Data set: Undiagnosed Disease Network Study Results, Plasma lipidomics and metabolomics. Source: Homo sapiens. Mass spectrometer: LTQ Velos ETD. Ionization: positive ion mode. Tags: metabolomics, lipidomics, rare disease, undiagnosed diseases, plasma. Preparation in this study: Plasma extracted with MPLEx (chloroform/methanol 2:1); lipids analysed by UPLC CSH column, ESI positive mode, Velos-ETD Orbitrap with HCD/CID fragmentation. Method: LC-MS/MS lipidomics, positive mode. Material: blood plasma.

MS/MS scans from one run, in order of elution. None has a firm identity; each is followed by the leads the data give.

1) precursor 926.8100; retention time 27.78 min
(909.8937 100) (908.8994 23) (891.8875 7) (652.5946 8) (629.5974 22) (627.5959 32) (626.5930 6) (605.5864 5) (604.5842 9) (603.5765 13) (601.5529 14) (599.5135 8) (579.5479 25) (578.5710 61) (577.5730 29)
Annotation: Best ion formula, uncertain: C59H106NO6+. What was isolated is the M+2 isotope of that ion.

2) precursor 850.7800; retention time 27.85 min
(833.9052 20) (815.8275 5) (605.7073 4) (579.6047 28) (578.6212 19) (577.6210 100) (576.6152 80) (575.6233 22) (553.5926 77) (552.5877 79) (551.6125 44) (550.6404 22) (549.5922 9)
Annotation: Best ion formula, uncertain: C53H102NO6+. What was isolated is the M+2 isotope of that ion.

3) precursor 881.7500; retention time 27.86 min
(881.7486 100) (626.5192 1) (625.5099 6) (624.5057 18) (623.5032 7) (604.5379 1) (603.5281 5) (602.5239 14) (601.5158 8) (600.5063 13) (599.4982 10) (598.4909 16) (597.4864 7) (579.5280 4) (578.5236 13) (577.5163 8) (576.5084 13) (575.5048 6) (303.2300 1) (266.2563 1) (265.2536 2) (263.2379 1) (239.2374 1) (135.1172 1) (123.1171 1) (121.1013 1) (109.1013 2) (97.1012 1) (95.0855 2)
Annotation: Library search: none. Formula: undetermined. Small ions: 123.1171 C9H15+, 121.1013 C9H13+, 109.1013 C8H13+, 95.0855 C7H11+.

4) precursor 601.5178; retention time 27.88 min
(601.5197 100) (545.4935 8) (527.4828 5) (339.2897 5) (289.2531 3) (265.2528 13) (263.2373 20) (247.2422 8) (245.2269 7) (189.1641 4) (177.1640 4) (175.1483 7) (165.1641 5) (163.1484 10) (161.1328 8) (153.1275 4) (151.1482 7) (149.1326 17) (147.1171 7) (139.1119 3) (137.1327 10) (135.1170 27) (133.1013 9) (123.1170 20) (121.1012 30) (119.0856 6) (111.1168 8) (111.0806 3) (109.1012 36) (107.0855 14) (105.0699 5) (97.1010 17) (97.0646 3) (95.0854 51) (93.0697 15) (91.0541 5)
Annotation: Likely formula C39H70O5 ([M+H-H2O]+, ion C39H69O4+).
Annotated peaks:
- 601.5197 precursor
- 545.4935 C36H65O3+ (C3H4O lost)
- 527.4828 C36H63O2+ (C3H6O2 lost)
- 339.2897 C21H39O3+
- 289.2531 C20H33O+
- 265.2528 C18H33O+
- 263.2373 C18H31O+
- 247.2422 C18H31+
- 245.2269 C18H29+
- 189.1641 C14H21+
- 177.1640 C13H21+
- 175.1483 C13H19+
- 165.1641 C12H21+
- 163.1484 C12H19+
- 161.1328 C12H17+
- 153.1275 C10H17O+
- 151.1482 C11H19+
- 149.1326 C11H17+
- 147.1171 C11H15+
- 139.1119 C9H15O+
- 137.1327 C10H17+
- 135.1170 C10H15+
- 133.1013 C10H13+
- 123.1170 C9H15+
- 121.1012 C9H13+
- 119.0856 C9H11+
- 111.1168 C8H15+
- 111.0806 C7H11O+
- 109.1012 C8H13+
- 107.0855 C8H11+
- 105.0699 C8H9+
- 97.1010 C7H13+
- 97.0646 C6H9O+
- 95.0854 C7H11+
- 93.0697 C7H9+
- 91.0541 C7H7+

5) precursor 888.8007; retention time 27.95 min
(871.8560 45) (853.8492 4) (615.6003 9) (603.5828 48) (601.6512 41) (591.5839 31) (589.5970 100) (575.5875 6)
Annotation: Ion formula C56H106NO6+; adduct and structure open. A better scan would help confirm this.

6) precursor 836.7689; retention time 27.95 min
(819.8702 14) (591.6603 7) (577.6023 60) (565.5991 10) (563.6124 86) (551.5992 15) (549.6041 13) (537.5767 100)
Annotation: Best ion formula, uncertain: C52H102NO6+. A better scan would help confirm this.

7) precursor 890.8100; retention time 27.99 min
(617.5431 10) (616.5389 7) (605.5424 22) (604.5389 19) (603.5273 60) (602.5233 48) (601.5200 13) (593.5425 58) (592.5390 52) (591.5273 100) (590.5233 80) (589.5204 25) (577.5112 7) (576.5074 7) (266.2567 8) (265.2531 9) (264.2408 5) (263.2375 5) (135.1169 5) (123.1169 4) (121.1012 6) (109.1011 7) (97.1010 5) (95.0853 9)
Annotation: Ion formula C56H106NO6+; adduct and structure open. What was isolated is the M+2 isotope of that ion.

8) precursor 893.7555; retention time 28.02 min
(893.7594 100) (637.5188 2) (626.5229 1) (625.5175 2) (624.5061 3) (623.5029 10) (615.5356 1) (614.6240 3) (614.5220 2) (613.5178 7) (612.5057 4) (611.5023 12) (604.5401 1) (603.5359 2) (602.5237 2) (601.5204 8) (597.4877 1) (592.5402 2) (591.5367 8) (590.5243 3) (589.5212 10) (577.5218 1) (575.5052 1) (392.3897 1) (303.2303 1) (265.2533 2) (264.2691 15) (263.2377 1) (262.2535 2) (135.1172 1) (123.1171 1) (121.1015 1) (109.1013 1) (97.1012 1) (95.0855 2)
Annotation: Ion formula C56H102NaO6+; adduct and structure open. Class: Glycerolipids.
Annotated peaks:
- 893.7594 precursor
- 637.5188 C40H70NaO4+
- 623.5029 C39H68NaO4+
- 615.5356 C40H71O4+
- 603.5359 C39H71O4+
- 601.5204 C39H69O4+
- 591.5367 C38H71O4+
- 589.5212 C38H69O4+
- 577.5218 C37H69O4+
- 575.5052 C37H67O4+
- 303.2303 C18H32NaO2+
- 265.2533 C18H33O+
- 263.2377 C18H31O+
- 135.1172 C10H15+
- 123.1171 C9H15+
- 121.1015 C9H13+
- 109.1013 C8H13+
- 97.1012 C7H13+
- 95.0855 C7H11+

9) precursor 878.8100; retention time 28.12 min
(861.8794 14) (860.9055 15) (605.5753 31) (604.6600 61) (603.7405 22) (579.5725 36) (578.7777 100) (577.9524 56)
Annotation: Best ion formula, uncertain: C55H106NO6+. What was isolated is the M+2 isotope of that ion.

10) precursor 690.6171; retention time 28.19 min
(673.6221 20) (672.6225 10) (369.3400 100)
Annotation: Best ion formula, uncertain: C47H80NO2+. Class: Steroids and steroid derivatives.
Annotated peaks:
- 369.3400 C26H43N+•

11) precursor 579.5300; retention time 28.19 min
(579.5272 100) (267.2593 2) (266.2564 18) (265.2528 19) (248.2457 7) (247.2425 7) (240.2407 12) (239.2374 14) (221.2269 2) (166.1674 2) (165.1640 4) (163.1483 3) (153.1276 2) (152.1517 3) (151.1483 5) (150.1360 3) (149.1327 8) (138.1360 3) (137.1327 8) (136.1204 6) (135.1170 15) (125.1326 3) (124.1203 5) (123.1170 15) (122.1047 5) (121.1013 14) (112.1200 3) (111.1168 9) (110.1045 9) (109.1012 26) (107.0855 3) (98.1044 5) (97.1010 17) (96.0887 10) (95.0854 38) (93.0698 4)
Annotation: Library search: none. Formula: undetermined. Small ions: 165.1640 C12H21+, 163.1483 C12H19+, 153.1276 C10H17O+, 151.1483 C11H19+, 149.1327 C11H17+, 137.1327 C10H17+, 135.1170 C10H15+, 125.1326 C9H17+, 123.1170 C9H15+, 121.1013 C9H13+, 111.1168 C8H15+, 109.1012 C8H13+, 107.0855 C8H11+, 97.1010 C7H13+, 95.0854 C7H11+, 93.0698 C7H9+.

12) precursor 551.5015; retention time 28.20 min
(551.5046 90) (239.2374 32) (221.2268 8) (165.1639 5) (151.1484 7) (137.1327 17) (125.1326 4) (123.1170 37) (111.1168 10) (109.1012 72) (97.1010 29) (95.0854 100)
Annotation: Ion formula C35H67O4+; adduct and structure open. Class: Glycerolipids.
Annotated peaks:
- 551.5046 precursor
- 239.2374 C16H31O+
- 221.2268 C16H29+
- 165.1639 C12H21+
- 151.1484 C11H19+
- 137.1327 C10H17+
- 125.1326 C9H17+
- 123.1170 C9H15+
- 111.1168 C8H15+
- 109.1012 C8H13+
- 97.1010 C7H13+
- 95.0854 C7H11+

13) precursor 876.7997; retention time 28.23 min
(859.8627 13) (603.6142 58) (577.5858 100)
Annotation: Ion formula C55H106NO6+; adduct and structure open. A better scan would help confirm this. Some main peaks are unassigned, so the spectrum may be mixed.

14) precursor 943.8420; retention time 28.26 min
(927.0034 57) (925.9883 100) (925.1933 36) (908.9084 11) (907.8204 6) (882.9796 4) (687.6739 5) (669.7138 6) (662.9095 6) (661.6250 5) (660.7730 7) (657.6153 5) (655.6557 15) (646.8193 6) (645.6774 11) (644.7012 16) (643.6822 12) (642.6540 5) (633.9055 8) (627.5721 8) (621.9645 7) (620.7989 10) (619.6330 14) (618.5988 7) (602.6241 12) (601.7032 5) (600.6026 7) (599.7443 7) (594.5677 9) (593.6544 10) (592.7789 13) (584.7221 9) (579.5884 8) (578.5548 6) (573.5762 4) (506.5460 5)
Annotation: Best ion formula, uncertain: C59H111N2O6+. Another ion of the same compound would help confirm this.

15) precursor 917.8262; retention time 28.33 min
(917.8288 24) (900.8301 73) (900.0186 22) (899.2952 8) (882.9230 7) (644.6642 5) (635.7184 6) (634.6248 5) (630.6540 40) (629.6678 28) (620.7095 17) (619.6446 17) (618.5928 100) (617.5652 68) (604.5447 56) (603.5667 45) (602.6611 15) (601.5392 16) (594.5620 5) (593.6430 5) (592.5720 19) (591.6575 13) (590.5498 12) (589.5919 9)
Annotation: Best ion formula, uncertain: C57H109N2O6+. Another ion of the same compound would help confirm this.
Annotated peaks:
- 917.8288 precursor
- 635.7184 C43H91N2+
- 630.6540 C43H84NO+
- 620.7095 C43H90N+
- 604.5447 C39H72O4+•
- 603.5667 C35H75N2O5+
- 602.6611 C42H84N+
- 601.5392 C36H73O6+
- 591.6575 C40H83N2+
- 590.5498 C38H72NO3+
- 589.5919 C40H77O2+

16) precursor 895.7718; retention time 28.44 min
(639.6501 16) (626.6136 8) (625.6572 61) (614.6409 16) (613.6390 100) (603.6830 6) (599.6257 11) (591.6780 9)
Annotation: Ion formula C56H104NaO6+; adduct and structure open. A better scan would help confirm this.
